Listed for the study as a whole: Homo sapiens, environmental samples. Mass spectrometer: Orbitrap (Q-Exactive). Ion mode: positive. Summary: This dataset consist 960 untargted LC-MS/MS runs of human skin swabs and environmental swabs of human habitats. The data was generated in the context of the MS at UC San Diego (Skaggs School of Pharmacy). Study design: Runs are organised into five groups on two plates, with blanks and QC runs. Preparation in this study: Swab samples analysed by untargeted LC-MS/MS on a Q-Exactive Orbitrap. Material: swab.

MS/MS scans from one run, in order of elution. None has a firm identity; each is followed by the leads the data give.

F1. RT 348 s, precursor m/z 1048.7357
>50% | 309.2785 [C20H37O2+]
20-50% | 89.0602 [C4H9O2+]; 133.0860 [C6H13O3+]; 310.2818
5-20% | 87.0446 [C4H7O2+]; 95.0860 [C7H11+]; 177.1120 [C8H17O4+]
<5% | 81.0704 [C6H9+]; 83.0861; 97.1016; 99.0445; 109.1015; 117.0912; 121.1014; 135.1168; 353.3040
Identity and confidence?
Best ion formula, uncertain: C52H106NO19+.
Structure candidates for C52H102O19 [M+NH4]+, most likely first: CCCCCCCCC=CCCCCCCCC(=O)OCCOCCOCCOCCOCCOCCOCCOCCOCCOCCOCCOCCOCCOCCOCCOCCOCCO (in silico), p=0.19; none of these, p=0.81

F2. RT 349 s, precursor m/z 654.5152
>50% | 89.0602; 133.0860; 327.2010 [C14H31O8+]
20-50% | 177.1121
5-20% | 134.0893; 283.1750 [C12H27O7+]; 328.2044
<5% | 87.0446; 90.0635; 178.1154; 221.1382; 239.1484
Which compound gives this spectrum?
C34H72NO10+; most likely C34H68O10 as [M+NH4]+. No structure assigned.

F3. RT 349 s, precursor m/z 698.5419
>50% | 89.0602 [C4H9O2+]; 133.0860 [C6H13O3+]
20-50% | 177.1121 [C8H17O4+]; 371.2274 [C16H35O9+]
5-20% | 134.0894; 372.2308
<5% | 87.0446 [C4H7O2+]; 90.0636; 131.0703; 178.1154; 221.1383; 283.1749; 327.2011
Identity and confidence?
C36H76NO11+; most likely C36H72O11 as [M+NH4]+. No structure assigned.

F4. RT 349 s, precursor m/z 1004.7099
>50% | 309.2786 [C20H37O2+]
20-50% | 89.0602 [C4H9O2+]; 133.0860 [C6H13O3+]; 310.2819
5-20% | 87.0446 [C4H7O2+]; 177.1121 [C8H17O4+]
<5% | 81.0704 [C6H9+]; 83.0861; 95.0860 [C7H11+]; 97.1017; 99.0445; 109.1015; 117.0912; 121.1013; 135.1169; 311.2924; 353.3045
Which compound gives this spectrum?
Best ion formula, uncertain: C50H102NO18+. This ion alone may not settle the call.

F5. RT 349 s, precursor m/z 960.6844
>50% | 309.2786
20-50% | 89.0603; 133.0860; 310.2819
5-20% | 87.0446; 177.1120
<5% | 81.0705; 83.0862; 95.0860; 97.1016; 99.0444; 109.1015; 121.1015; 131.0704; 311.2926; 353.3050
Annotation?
By mass alone: 133.0860 C6H13O3+, 89.0603 C4H9O2+, 87.0446 C4H7O2+.

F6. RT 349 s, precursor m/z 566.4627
>50% | 89.0602; 133.0860; 239.1488 [C10H23O6+]
5-20% | 151.0964 [C6H15O4+]; 177.1121; 195.1226 [C8H19O5+]; 240.1521
<5% | 90.0635; 134.0892
What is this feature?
C30H64NO8+; most likely C30H60O8 as [M+NH4]+. No structure assigned.

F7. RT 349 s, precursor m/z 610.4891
>50% | 89.0602; 133.0860; 283.1750 [C12H27O7+]
20-50% | 177.1121
5-20% | 239.1486 [C10H23O6+]; 284.1782
<5% | 87.0446; 90.0635; 134.0893; 178.1154; 195.1227 [C8H19O5+]
What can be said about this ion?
Best ion formula, uncertain: C32H68NO9+.

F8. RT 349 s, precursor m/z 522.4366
>50% | 89.0602; 195.1227 [C8H19O5+]
20-50% | 133.0860
5-20% | 107.0706 [C4H11O3+]; 151.0965 [C6H15O4+]; 177.1121; 196.1261
<5% | 90.0635; 134.0893
What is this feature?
C28H60NO7+; most likely C28H56O7 as [M+NH4]+. No structure assigned. This scan alone may not settle the call.

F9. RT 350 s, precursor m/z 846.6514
>50% | 115.1120 [C7H15O+]; 173.1536 [C10H21O2+]
20-50% | 89.0602 [C4H9O2+]; 117.0913 [C6H13O2+]; 283.2629 [C18H35O2+]
5-20% | 87.0446 [C4H7O2+]; 101.0965 [C6H13O+]; 133.0860 [C6H13O3+]; 174.1570; 175.1329 [C9H19O3+]; 231.1953 [C13H27O3+]; 284.2666; 447.3468 [C28H47O4+]
<5% | 97.1016 [C7H13+]; 115.0757 [C6H11O2+]; 116.1154; 177.1122 [C8H17O4+]; 233.1745
Identity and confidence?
C43H92NO14+; most likely C43H88O14 as [M+NH4]+. No structure assigned. Likely class: Organooxygen compounds.
Structure candidates for C43H88O14 [M+NH4]+, most likely first: CCCCOC(C)COC(C)COC(C)COC(C)COC(C)COC(C)COC(C)COC(C)COC(C)COC(C)COC(C)COC(C)COC(C)CO, p=0.05; CCCCOCC(C)OCC(C)OCC(C)OCC(C)OCC(C)OCC(C)OCC(C)OCC(C)OCC(C)OCC(C)OCC(C)OCC(C)OCC(C)O (in silico), p=0.04; CCCCOCCCOCCCOCCCOCCCOCCCOCCCOCCCOCCCOCCCOCCCOCCCOCCCOCCCO, p=0.03; none of these, p=0.88

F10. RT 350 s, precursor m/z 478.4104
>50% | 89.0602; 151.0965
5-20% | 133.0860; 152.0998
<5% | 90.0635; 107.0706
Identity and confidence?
Candidate ion formulas, none certain: C26H56NO6+, score 0.87. Assuming C26H56NO6+: assigned ions: 151.0965 C6H15O4+, 107.0706 C4H11O3+.

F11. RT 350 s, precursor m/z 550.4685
>50% | 89.0602; 195.1227 [C8H19O5+]
20-50% | 133.0860; 239.1488 [C10H23O6+]
5-20% | 151.0965 [C6H15O4+]; 177.1121; 196.1261; 297.2786 [C19H37O2+]
<5% | 87.0446; 90.0635; 107.0707 [C4H11O3+]; 134.0894; 240.1521; 298.2819; 550.4680 [precursor]
Best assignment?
Best ion formula, uncertain: C30H64NO7+. This ion alone may not settle the call.

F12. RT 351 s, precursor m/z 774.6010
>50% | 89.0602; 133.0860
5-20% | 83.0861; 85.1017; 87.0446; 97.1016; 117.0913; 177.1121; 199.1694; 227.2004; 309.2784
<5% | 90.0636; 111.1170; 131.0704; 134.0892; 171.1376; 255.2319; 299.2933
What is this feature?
By mass alone: 133.0860 C6H13O3+, 117.0913 C6H13O2+, 97.1016 C7H13+, 89.0602 C4H9O2+, 87.0446 C4H7O2+, 85.1017 C6H13+, 83.0861 C6H11+.

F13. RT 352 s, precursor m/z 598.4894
>50% | 89.0602; 133.0860
5-20% | 85.1017 [C6H13+]; 87.0446 [C4H7O2+]; 97.1016 [C7H13+]; 117.0912 [C6H13O2+]; 177.1120; 371.2271 [C16H35O9+]; 581.4623 [C31H65O9+]
<5% | 83.0861 [C6H11+]; 90.0634; 111.1171; 134.0892; 221.1381; 283.1752; 299.2941 [C19H39O2+]; 309.2785 [C20H37O2+]; 582.4659
What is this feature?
[M+NH4]+ of C31H64O9; a weak lead is CCCCCCCCCCCCCCCOCCOCCOCCOCCOCCOCCOCCOCCO or something close to it.
Structure candidates for C31H64O9 [M+NH4]+, most likely first: CCCCCCCCCCCCCCCOCCOCCOCCOCCOCCOCCOCCOCCO, p=0.68; none of these, p=0.32

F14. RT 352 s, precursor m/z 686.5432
>50% | 89.0602 [C4H9O2+]; 133.0860 [C6H13O3+]
20-50% | 177.1121 [C8H17O4+]
5-20% | 85.1017 [C6H13+]; 87.0446 [C4H7O2+]; 97.1016 [C7H13+]; 117.0912 [C6H13O2+]; 309.2785 [C20H37O2+]
<5% | 83.0861 [C6H11+]; 90.0635; 95.0860; 111.1170; 131.0704; 134.0894; 221.1380; 299.2943 [C19H39O2+]; 669.5144; 686.5442 [precursor]
Annotation?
[M+NH4]+ of C35H72O11; a weak lead is CCCCCCCCCCCCCCCOCCOCCOCCOCCOCCOCCOCCOCCOCCOCCO or something close to it.
Structure candidates for C35H72O11 [M+NH4]+, most likely first: CCCCCCCCCCCCCCCOCCOCCOCCOCCOCCOCCOCCOCCOCCOCCO, p=0.62; none of these, p=0.38

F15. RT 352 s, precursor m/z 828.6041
>50% | 309.2786 [C20H37O2+]
20-50% | 89.0603 [C4H9O2+]; 133.0860 [C6H13O3+]; 310.2818
5-20% | 83.0861 [C6H11+]; 87.0446 [C4H7O2+]; 95.0860 [C7H11+]; 97.1017 [C7H13+]; 177.1121 [C8H17O4+]; 828.6037 [precursor]
<5% | 81.0705 [C6H9+]; 109.1014; 121.1015; 311.2919; 353.3051
Which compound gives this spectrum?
[M+NH4]+ of C42H82O14; a weak lead is CCCCCCCCC=CCCCCCCCC(=O)OCCOCCOCCOCCOCCOCCOCCOCCOCCOCCOCCOCCO or something close to it.
Structure candidates for C42H82O14 [M+NH4]+, most likely first: CCCCCCCCC=CCCCCCCCC(=O)OCCOCCOCCOCCOCCOCCOCCOCCOCCOCCOCCOCCO, p=0.68; none of these, p=0.32
